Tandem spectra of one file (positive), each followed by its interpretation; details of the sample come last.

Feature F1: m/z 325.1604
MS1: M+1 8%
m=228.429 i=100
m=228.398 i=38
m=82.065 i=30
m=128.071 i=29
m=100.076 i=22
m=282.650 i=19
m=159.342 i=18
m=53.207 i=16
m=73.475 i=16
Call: Likely formula C12H24N2O8 ([M+H]+, ion C12H25N2O8+). Some main peaks are unassigned, so the spectrum may be mixed. Observed at 15.2 min. Energy setting: 50.

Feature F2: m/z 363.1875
m=84.081 i=100 [C5H10N+]
m=129.102 i=49 [C6H13N2O+]
m=228.417 i=47
m=78.839 i=14
m=74.401 i=13
m=51.798 i=12
Call: Likely formula C14H26N4O7 ([M+H]+, ion C14H27N4O7+). (p = 0.96). Observed at 15.2 min. Energy setting: 50.

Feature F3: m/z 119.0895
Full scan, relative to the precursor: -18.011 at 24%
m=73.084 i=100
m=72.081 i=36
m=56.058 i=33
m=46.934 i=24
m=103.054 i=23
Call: Neutral losses: CH2O2 to 73.084. Formula: undetermined. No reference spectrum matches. Observed at 15.2 min. Energy setting: 50.

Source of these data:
Species: Escherichia coli
Mass spectrometer: Thermo Orbitrap Exploris 240
Material: culture supernatant
Strain: clinical isolate
Treatment: untreated growth control
Time: 0 h
Study: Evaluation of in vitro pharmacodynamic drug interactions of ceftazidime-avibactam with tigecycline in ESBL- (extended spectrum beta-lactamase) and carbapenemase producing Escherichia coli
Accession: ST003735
